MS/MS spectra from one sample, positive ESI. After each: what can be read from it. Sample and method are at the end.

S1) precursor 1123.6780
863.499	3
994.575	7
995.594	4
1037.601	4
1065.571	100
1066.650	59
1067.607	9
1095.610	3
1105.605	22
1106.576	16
Tentative composition C60H92N8NaO11+. This scan alone may not settle the call. Much of the strong signal is not assigned to this ion. Elutes at 3043 s. Energy setting: 35.

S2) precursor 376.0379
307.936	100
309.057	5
Composition C15H17Cl3N3O2+; not identified further. This scan alone may not settle the call. Much of the strong signal is not assigned to this ion. Elutes at 3044 s. Energy setting: 35.

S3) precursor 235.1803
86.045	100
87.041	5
Tentative composition C14H23N2O+. Much of the strong signal is not assigned to this ion. Elutes at 3046 s. Energy setting: 35.

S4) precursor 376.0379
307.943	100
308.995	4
Composition C15H17Cl3N3O2+; not identified further. This scan alone may not settle the call. Much of the strong signal is not assigned to this ion. Elutes at 3046 s. Energy setting: 35.

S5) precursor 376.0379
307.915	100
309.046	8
Composition C15H17Cl3N3O2+; not identified further. This scan alone may not settle the call. Much of the strong signal is not assigned to this ion. Elutes at 3047 s. Energy setting: 35.

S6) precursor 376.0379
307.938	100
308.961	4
Composition C15H17Cl3N3O2+; not identified further. This scan alone may not settle the call. Much of the strong signal is not assigned to this ion. Elutes at 3049 s. Energy setting: 35.

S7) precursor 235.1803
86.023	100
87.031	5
Tentative composition C14H23N2O+. Much of the strong signal is not assigned to this ion. Elutes at 3050 s. Energy setting: 35.

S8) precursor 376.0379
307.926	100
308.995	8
Composition C15H17Cl3N3O2+; not identified further. This scan alone may not settle the call. Much of the strong signal is not assigned to this ion. Elutes at 3050 s. Energy setting: 35.

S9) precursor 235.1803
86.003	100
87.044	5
Tentative composition C14H23N2O+. Elutes at 3052 s. Energy setting: 35.

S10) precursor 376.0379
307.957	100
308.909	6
Composition C15H17Cl3N3O2+; not identified further. This scan alone may not settle the call. Much of the strong signal is not assigned to this ion. Elutes at 3052 s. Energy setting: 35.

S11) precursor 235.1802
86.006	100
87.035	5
Tentative composition C14H23N2O+. Much of the strong signal is not assigned to this ion. Elutes at 3053 s. Energy setting: 35.

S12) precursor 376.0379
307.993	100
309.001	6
Composition C15H17Cl3N3O2+; not identified further. This scan alone may not settle the call. Much of the strong signal is not assigned to this ion. Elutes at 3053 s. Energy setting: 35.

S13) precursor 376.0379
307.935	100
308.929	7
Composition C15H17Cl3N3O2+; not identified further. This scan alone may not settle the call. Much of the strong signal is not assigned to this ion. Elutes at 3055 s. Energy setting: 35.

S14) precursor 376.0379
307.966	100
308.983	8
Tentatively Prochloraz, CCCN(CCOc1c(Cl)cc(Cl)cc1Cl)C(=O)n1ccnc1 (C15H16Cl3N3O2, [M+H]+). Class: Phenol ethers. This scan alone may not settle the call. Elutes at 3056 s. Energy setting: 35.
Ranked candidates for C15H16Cl3N3O2 [M+H]+: Prochloraz, CCCN(CCOc1c(Cl)cc(Cl)cc1Cl)C(=O)n1ccnc1: 69% | none of these: 31%

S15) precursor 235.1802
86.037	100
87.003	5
Tentative composition C14H23N2O+. Much of the strong signal is not assigned to this ion. Elutes at 3058 s. Energy setting: 35.

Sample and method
Organism listed for the study: Cucurbita maxima
MS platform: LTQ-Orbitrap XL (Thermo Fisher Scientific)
This injection: isolate: KDRI2022_SE67_CM0001; organism: Cucurbita maxima; tissue: fruit; treatment: raw
Study: LC-MS analysis of boiled squash
Repository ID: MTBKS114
